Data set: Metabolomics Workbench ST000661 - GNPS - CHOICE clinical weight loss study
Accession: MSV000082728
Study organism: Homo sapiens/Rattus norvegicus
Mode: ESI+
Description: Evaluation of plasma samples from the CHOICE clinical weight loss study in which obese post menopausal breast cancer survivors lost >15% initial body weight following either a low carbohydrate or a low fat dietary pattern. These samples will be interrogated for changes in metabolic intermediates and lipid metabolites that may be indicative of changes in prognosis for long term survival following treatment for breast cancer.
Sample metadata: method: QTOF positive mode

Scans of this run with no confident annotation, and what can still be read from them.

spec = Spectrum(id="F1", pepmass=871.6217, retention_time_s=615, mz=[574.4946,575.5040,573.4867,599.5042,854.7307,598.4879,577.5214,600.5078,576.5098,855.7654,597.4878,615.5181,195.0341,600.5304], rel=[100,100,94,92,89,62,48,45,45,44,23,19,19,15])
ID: Tentative composition C48H89NO10P+. The selected precursor is its M+1 isotope peak. (p = 0.51)

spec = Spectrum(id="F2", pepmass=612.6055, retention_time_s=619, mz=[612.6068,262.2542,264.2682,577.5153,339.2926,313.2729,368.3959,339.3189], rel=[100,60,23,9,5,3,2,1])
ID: Tentative composition C42H78NO+. (p = 0.66).
Peaks:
  262.2542 = C18H32N+
  264.2682 = C18H34N+
  612.6068 = C42H78NO+ (precursor)

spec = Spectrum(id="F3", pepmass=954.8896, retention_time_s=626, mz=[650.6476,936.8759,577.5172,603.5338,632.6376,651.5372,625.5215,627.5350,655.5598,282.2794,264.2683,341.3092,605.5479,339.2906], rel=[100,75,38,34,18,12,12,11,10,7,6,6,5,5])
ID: Tentative composition C62H116NO5+. (p = 0.59).
Peaks:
  264.2683 = C18H34N+
  282.2794 = C18H36NO+
  339.2906 = C21H39O3+
  577.5172 = C37H69O4+
  603.5338 = C39H71O4+
  605.5479 = C39H73O4+
  627.5350 = C41H71O4+
  632.6376 = C42H82NO2+
  650.6476 = C42H84NO3+
  936.8759 = C62H114NO4+ (H2O lost)

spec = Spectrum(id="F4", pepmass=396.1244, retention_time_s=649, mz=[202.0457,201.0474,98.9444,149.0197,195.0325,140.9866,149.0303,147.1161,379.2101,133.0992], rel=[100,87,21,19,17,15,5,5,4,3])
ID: Candidate ion formulas, none certain: C17H22N3O6S+ (82% of fragment height).

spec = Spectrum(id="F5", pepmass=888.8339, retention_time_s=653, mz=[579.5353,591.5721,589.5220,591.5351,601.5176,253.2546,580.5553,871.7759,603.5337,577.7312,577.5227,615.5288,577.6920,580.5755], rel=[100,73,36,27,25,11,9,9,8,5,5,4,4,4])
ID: Tentative composition C57H110NO5+.
Peaks:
  253.2546 = C17H33O+
  577.5227 = C37H69O4+
  579.5353 = C37H71O4+
  589.5220 = C38H69O4+
  591.5351 = C38H71O4+
  591.5721 = C39H75O3+
  603.5337 = C39H71O4+

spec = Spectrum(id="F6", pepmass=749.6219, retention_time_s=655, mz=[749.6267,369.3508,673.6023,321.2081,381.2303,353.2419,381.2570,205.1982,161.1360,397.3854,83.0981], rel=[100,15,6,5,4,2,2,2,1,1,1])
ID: Tentative composition C51H82NaO2+. This ion alone may not settle the call.

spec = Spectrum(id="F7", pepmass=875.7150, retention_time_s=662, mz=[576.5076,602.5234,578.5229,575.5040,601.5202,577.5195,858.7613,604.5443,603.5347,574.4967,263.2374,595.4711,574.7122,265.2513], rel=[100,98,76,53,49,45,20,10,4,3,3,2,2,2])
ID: Tentative composition C55H96NaO6+.

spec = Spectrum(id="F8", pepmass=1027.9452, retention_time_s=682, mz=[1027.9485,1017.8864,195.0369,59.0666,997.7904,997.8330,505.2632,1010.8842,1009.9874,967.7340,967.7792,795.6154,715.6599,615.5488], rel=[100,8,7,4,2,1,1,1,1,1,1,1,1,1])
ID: Tentative composition C65H123N2O6+. This ion alone may not settle the call.

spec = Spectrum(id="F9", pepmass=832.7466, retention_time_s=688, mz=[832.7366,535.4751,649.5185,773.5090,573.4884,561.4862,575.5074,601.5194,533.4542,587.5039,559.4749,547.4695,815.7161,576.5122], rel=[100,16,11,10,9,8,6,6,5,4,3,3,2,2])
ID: Tentative composition C52H98NO6+.
Peaks:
  533.4542 = C34H61O4+
  535.4751 = C34H63O4+
  547.4695 = C35H63O4+
  559.4749 = C36H63O4+
  561.4862 = C36H65O4+
  573.4884 = C37H65O4+
  575.5074 = C37H67O4+
  587.5039 = C38H67O4+
  601.5194 = C39H69O4+
  815.7161 = C52H95O6+ (NH3 lost)
  832.7366 = C52H98NO6+ (precursor)

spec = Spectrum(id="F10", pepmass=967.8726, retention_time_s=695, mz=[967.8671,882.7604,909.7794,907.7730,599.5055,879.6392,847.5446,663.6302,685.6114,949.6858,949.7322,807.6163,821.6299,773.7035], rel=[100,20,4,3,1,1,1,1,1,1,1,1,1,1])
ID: The ion is C61H116NaO6+. This ion alone may not settle the call.

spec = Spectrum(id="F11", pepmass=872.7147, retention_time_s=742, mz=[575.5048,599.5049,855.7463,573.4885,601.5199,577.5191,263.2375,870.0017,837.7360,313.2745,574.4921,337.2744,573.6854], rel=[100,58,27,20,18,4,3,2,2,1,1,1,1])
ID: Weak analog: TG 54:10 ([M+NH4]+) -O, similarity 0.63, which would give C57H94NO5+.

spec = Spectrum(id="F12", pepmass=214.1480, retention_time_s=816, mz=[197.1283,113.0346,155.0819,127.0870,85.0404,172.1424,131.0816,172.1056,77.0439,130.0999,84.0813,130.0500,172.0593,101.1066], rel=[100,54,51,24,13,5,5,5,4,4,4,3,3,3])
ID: No annotation.

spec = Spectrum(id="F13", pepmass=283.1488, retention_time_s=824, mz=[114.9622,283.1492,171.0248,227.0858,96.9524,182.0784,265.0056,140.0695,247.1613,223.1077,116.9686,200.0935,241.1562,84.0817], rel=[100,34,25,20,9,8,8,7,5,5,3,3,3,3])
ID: Tentative composition C12H28O3PS+. A better scan would help confirm this. (p = 0.58).
Ranked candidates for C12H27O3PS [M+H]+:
  0.06 CCCCOP(=S)(OCCCC)OCCCC
  0.06 1-[butoxy(butylsulfanyl)phosphoryl]oxybutane, CCCCOP(=O)(OCCCC)SCCCC
  0.03 CC(C)COP(=O)(OCC(C)C)SCC(C)C
  0.85 not listed
Peaks:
  114.9622 = H4O3PS+
  171.0248 = C4H12O3PS+
  227.0858 = C8H20O3PS+ (C4H8 lost)
  283.1492 = C12H28O3PS+ (precursor)

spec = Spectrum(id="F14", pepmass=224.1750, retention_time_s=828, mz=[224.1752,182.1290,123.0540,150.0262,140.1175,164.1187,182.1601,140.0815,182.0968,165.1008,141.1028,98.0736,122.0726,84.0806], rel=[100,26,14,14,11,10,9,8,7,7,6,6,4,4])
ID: Precursor loses C3H6 to 182.1290, C3H9N to 165.1008. By mass alone: 84.0806 C5H10N+. Often a marker: 84.0806 (lysine or pipecolate immonium); isomers are possible.
